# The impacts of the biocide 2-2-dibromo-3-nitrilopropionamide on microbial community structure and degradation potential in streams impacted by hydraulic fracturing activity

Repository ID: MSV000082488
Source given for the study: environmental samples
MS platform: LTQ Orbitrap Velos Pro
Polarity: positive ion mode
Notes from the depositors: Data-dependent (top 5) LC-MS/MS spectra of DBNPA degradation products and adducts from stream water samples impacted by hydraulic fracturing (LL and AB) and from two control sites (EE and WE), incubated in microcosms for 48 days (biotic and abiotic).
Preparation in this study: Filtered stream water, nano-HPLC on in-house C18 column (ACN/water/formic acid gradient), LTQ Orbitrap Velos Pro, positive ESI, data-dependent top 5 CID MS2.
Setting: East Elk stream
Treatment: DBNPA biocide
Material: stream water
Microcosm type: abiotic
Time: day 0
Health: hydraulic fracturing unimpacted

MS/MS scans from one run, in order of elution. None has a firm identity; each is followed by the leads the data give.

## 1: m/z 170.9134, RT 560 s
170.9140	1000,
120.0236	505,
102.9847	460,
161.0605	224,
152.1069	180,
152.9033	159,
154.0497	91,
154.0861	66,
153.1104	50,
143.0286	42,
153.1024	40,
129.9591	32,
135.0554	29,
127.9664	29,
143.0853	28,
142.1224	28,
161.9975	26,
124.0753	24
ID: Likely inorganic or metal-containing ion. A better scan would help confirm this. (p = 0.78)

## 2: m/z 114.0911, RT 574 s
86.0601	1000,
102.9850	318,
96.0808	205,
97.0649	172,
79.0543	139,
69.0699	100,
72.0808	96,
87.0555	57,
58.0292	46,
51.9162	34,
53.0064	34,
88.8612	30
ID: Likely formula C6H11NO ([M+H]+, ion C6H12NO+). (p = 0.80).
Candidates, with the chance of each: Caprolactam, OC1=NCCCCC1 as [M+H]+ 0.05 | Aminocaproic acid, NCCCCCC(=O)O as [M+H-H2O]+ 0.05 | 2-aminocyclohexen-1-ol, NC1=C(O)CCCC1 as [M+H]+ 0.04 | something else 0.86
Peak formulas, by exact mass: m/z 58.0292 C2H4NO+ (loss of C4H8) | m/z 69.0699 C5H9+ (loss of CH3NO) | m/z 72.0808 C4H10N+ (loss of C2H2O) | m/z 79.0543 C6H7+ (loss of H2O + NH3) | m/z 86.0601 C4H8NO+ (loss of C2H4) | m/z 96.0808 C6H10N+ (loss of H2O) | m/z 97.0649 C6H9O+ (loss of NH3)

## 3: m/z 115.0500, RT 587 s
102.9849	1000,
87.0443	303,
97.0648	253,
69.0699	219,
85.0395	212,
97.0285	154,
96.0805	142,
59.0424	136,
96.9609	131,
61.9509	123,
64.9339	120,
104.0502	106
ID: Best ion formula, uncertain: C4H7N2O2+. A better scan would help confirm this. Much of the strong signal is not assigned to this ion.

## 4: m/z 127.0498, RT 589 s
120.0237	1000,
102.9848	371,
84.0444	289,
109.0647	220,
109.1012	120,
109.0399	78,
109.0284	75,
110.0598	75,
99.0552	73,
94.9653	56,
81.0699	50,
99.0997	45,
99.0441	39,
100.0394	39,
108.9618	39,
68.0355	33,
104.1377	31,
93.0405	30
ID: Likely formula C5H6N2O2 ([M+H]+, ion C5H7N2O2+). Much of the strong signal is not assigned to this ion.

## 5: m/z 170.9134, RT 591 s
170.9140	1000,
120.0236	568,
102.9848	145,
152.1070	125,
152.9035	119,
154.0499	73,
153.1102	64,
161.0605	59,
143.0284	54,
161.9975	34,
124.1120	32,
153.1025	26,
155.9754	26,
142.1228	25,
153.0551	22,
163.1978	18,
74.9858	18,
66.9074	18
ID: Likely inorganic or metal-containing ion. A better scan would help confirm this. (p = 0.78)

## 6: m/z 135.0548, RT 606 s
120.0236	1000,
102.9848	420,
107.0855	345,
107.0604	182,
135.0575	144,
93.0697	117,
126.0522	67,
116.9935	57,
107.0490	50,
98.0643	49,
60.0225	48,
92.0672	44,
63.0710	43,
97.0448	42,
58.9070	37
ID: Likely formula C7H6N2O ([M+H]+, ion C7H7N2O+). Much of the strong signal is not assigned to this ion.

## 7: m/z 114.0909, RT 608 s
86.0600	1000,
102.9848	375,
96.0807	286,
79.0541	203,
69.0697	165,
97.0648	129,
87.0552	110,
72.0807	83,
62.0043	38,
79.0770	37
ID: Likely formula C6H11NO ([M+H]+, ion C6H12NO+). (p = 0.80).
Candidates, with the chance of each: Caprolactam, OC1=NCCCCC1 as [M+H]+ 0.05 | Aminocaproic acid, NCCCCCC(=O)O as [M+H-H2O]+ 0.05 | 2-aminocyclohexen-1-ol, NC1=C(O)CCCC1 as [M+H]+ 0.04 | something else 0.86
Peak formulas, by exact mass: m/z 69.0697 C5H9+ (loss of CH3NO) | m/z 72.0807 C4H10N+ (loss of C2H2O) | m/z 79.0541 C6H7+ (loss of H2O + NH3) | m/z 86.0600 C4H8NO+ (loss of C2H4) | m/z 96.0807 C6H10N+ (loss of H2O) | m/z 97.0648 C6H9O+ (loss of NH3)

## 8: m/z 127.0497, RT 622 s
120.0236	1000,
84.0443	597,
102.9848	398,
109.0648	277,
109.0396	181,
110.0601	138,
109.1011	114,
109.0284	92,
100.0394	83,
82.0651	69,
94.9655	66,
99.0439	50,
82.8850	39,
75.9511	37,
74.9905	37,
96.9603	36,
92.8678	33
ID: Likely formula C5H6N2O2 ([M+H]+, ion C5H7N2O2+). Much of the strong signal is not assigned to this ion.

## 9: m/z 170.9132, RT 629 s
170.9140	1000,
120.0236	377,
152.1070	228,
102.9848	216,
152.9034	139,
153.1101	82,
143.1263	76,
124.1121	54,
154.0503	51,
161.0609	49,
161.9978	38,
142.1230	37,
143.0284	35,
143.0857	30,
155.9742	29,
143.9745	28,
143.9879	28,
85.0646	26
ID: Likely inorganic or metal-containing ion. A better scan would help confirm this. (p = 0.78)

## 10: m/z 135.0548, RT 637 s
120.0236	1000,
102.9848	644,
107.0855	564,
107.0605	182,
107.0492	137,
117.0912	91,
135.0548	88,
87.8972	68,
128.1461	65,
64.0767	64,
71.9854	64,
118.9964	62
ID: Likely formula C7H6N2O ([M+H]+, ion C7H7N2O+). Much of the strong signal is not assigned to this ion.

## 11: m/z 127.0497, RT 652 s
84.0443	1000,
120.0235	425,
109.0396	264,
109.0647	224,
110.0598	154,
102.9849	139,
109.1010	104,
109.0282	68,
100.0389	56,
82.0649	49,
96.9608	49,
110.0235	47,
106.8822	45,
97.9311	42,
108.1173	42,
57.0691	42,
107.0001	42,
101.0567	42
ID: Likely formula C5H6N2O2 ([M+H]+, ion C5H7N2O2+). A better scan would help confirm this. (p = 0.81).
Peak formulas, by exact mass: m/z 84.0443 C4H6NO+ (loss of HNCO) | m/z 100.0389 C4H6NO2+ (loss of HCN) | m/z 109.0396 C5H5N2O+ (loss of H2O) | m/z 110.0235 C5H4NO2+ (loss of NH3)

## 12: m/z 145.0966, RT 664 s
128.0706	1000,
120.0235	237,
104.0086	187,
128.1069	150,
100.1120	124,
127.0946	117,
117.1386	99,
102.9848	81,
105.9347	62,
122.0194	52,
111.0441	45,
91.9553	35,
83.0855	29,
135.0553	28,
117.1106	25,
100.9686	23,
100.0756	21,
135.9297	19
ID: Best ion formula, uncertain: C6H13N2O2+. This ion alone may not settle the call. (p = 0.82).
Peak formulas, by exact mass: m/z 128.0706 C6H10NO2+ (loss of NH3)

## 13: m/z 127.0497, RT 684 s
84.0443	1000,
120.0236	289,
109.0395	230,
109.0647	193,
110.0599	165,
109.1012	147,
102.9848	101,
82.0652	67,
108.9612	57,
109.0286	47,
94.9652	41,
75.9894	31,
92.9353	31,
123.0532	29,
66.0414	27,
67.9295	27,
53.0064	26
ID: Likely formula C5H6N2O2 ([M+H]+, ion C5H7N2O2+). A better scan would help confirm this. (p = 0.84).
Candidates for C5H6N2O2 [M+H]+, with the chance of each: Thymine, Cc1cnc(O)nc1O 0.24 | 6-methyl-1H-pyrimidine-2,4-dione, Cc1cc(=O)[nH]c(=O)[nH]1 0.07 | something else 0.69
Peak formulas, by exact mass: m/z 84.0443 C4H6NO+ (loss of HNCO) | m/z 109.0395 C5H5N2O+ (loss of H2O)

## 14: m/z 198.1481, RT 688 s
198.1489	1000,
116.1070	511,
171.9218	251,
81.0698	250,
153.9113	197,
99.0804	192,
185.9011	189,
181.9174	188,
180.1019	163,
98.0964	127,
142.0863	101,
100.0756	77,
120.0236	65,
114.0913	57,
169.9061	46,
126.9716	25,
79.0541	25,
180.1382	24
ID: Likely formula C11H19NO2 ([M+H]+, ion C11H20NO2+). (p = 0.89).
Candidates for C11H19NO2 [M+H]+, with the chance of each: C=CCCC(=O)NCCCCCC=O (in silico) 0.13 | N-(3-hydroxy-2,2-dimethylcyclobutyl)-3-methylbut-2-enamide, CC(C)=CC(=O)NC1CC(O)C1(C)C 0.09 | N-(4-hydroxycyclohexyl)-3-methylbut-2-enamide, CC(C)=CC(=O)NC1CCC(O)CC1 0.03 | something else 0.75
Peak formulas, by exact mass: m/z 79.0541 C6H7+ | m/z 81.0698 C6H9+ | m/z 98.0964 C6H12N+ | m/z 99.0804 C6H11O+ (loss of C5H9NO) | m/z 100.0756 C5H10NO+ (loss of C6H10O) | m/z 114.0913 C6H12NO+ (loss of C5H8O) | m/z 116.1070 C6H14NO+ (loss of C5H6O) | m/z 142.0863 C7H12NO2+ (loss of C4H8) | m/z 180.1382 C11H18NO+ (loss of H2O) | m/z 198.1489 precursor

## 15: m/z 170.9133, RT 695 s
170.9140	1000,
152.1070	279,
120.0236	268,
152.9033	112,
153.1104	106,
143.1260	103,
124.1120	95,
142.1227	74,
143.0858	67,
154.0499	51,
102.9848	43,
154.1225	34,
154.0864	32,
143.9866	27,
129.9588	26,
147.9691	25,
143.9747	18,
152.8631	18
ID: Likely inorganic or metal-containing ion. A better scan would help confirm this. (p = 0.78)

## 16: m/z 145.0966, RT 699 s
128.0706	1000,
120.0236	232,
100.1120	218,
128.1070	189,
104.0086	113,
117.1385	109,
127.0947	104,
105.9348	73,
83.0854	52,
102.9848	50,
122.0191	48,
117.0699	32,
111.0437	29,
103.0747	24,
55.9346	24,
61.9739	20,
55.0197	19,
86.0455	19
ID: Tentatively Adipamide, NC(=O)CCCCC(N)=O (C6H12N2O2, [M+H]+). (p = 0.58).
Candidates for C6H12N2O2 [M+H]+, with the chance of each: Adipamide, NC(=O)CCCCC(N)=O 0.58 | something else 0.42
Peak formulas, by exact mass: m/z 128.0706 C6H10NO2+ (loss of NH3)

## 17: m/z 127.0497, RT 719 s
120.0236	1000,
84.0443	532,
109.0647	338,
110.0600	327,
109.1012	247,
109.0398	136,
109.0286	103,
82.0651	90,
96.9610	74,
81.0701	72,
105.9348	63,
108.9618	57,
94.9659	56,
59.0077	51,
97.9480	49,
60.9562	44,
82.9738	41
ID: Best ion formula, uncertain: C5H7N2O2+. This spectrum alone may not be enough to confirm it. Much of the strong signal is not assigned to this ion.

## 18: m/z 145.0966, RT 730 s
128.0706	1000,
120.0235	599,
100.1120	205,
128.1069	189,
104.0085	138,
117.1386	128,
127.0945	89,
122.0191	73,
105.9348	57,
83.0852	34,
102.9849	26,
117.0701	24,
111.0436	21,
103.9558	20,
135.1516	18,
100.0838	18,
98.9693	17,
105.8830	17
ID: Best ion formula, uncertain: C6H13N2O2+. This ion alone may not settle the call. Much of the strong signal is not assigned to this ion.

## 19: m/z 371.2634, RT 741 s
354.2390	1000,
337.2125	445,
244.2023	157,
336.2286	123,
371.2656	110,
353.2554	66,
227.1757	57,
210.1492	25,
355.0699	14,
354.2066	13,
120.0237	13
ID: [M+H]+ of C18H34N4O4; a weak lead is N'-[6-[(6-amino-6-oxohexanoyl)amino]hexyl]hexanediamide, NC(=O)CCCCC(=O)NCCCCCCNC(=O)CCCCC(N)=O or something close to it. (p = 0.50).
Candidates for C18H34N4O4 [M+H]+, with the chance of each: N'-[6-[(6-amino-6-oxohexanoyl)amino]hexyl]hexanediamide, NC(=O)CCCCC(=O)NCCCCCCNC(=O)CCCCC(N)=O 0.23 | something else 0.77
Peak formulas, by exact mass: m/z 227.1757 C12H23N2O2+ | m/z 244.2023 C12H26N3O2+ | m/z 336.2286 C18H30N3O3+ (loss of H2O + NH3) | m/z 353.2554 C18H33N4O3+ (loss of H2O) | m/z 354.2390 C18H32N3O4+ (loss of NH3) | m/z 371.2656 precursor

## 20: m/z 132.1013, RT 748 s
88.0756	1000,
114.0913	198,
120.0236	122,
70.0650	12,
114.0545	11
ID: Likely formula C6H13NO2 ([M+H]+, ion C6H14NO2+). (p = 0.87).
Candidates for C6H13NO2 [M+H]+, with the chance of each: 4-(2-Hydroxyethyl)morpholine, OCCN1CCOCC1 0.42 | something else 0.58
Peak formulas, by exact mass: m/z 88.0756 C4H10NO+ (loss of C2H4O) | m/z 114.0913 C6H12NO+ (loss of H2O)

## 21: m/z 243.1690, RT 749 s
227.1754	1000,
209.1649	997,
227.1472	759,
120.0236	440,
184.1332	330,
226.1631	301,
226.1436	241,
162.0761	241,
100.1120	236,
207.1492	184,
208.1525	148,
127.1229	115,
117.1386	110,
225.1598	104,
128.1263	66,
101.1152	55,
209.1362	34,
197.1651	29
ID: Best ion formula, uncertain: C12H23N2O3+.

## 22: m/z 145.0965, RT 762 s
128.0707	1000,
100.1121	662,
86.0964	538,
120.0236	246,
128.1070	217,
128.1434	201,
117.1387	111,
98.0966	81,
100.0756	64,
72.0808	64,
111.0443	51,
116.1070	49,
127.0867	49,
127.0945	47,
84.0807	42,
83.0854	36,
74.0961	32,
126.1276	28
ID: Tentatively Adipamide, NC(=O)CCCCC(N)=O (C6H12N2O2, [M+H]+). (p = 0.59).
Candidates for C6H12N2O2 [M+H]+, with the chance of each: Adipamide, NC(=O)CCCCC(N)=O 0.59 | something else 0.41
Peak formulas, by exact mass: m/z 72.0808 C4H10N+ (loss of C2H3NO2) | m/z 84.0807 C5H10N+ (loss of CH3NO2) | m/z 86.0964 C5H12N+ (loss of CHNO2) | m/z 100.0756 C5H10NO+ (loss of CH3NO) | m/z 127.0867 C6H11N2O+ (loss of H2O) | m/z 128.0707 C6H10NO2+ (loss of NH3)

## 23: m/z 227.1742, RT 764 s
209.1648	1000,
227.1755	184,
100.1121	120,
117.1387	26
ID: Likely formula C12H22N2O2 ([M+H]+, ion C12H23N2O2+). (p = 0.80).
Candidates for C12H22N2O2 [M+H]+, with the chance of each: 1,8-diazacyclotetradecane-2,7-dione, O=C1CCCCC(=O)NCCCCCCN1 0.23 | something else 0.77
Peak formulas, by exact mass: m/z 100.1121 C6H14N+ | m/z 209.1648 C12H21N2O+ (loss of H2O) | m/z 227.1755 precursor

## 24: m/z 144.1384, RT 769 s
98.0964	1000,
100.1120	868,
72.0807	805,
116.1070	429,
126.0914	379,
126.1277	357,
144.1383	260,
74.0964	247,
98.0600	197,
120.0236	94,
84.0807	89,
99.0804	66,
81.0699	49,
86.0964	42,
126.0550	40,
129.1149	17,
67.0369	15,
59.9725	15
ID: Likely formula C8H17NO ([M+H]+, ion C8H18NO+). (p = 0.89).
Candidates for C8H17NO [M+H]+, with the chance of each: 3-(diethylamino)butan-2-one, CCN(CC)C(C)C(C)=O 0.13 | something else 0.87
Peak formulas, by exact mass: m/z 72.0807 C4H10N+ (loss of C4H8O) | m/z 74.0964 C4H12N+ (loss of C4H6O) | m/z 81.0699 C6H9+ (loss of C2H9NO) | m/z 84.0807 C5H10N+ (loss of C3H8O) | m/z 86.0964 C5H12N+ (loss of C3H6O) | m/z 98.0964 C6H12N+ (loss of C2H6O) | m/z 99.0804 C6H11O+ (loss of C2H7N) | m/z 100.1120 C6H14N+ (loss of C2H4O) | m/z 116.1070 C6H14NO+ (loss of C2H4) | m/z 126.1277 C8H16N+ (loss of H2O) | m/z 144.1383 precursor

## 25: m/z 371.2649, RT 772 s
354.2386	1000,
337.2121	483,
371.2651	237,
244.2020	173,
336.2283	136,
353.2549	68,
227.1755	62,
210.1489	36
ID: [M+H]+ of C18H34N4O4; a weak lead is N'-[6-[(6-amino-6-oxohexanoyl)amino]hexyl]hexanediamide, NC(=O)CCCCC(=O)NCCCCCCNC(=O)CCCCC(N)=O or something close to it. (p = 0.50).
Candidates for C18H34N4O4 [M+H]+, with the chance of each: N'-[6-[(6-amino-6-oxohexanoyl)amino]hexyl]hexanediamide, NC(=O)CCCCC(=O)NCCCCCCNC(=O)CCCCC(N)=O 0.23 | something else 0.77
Peak formulas, by exact mass: m/z 227.1755 C12H23N2O2+ | m/z 244.2020 C12H26N3O2+ | m/z 336.2283 C18H30N3O3+ (loss of H2O + NH3) | m/z 353.2549 C18H33N4O3+ (loss of H2O) | m/z 354.2386 C18H32N3O4+ (loss of NH3) | m/z 371.2651 precursor
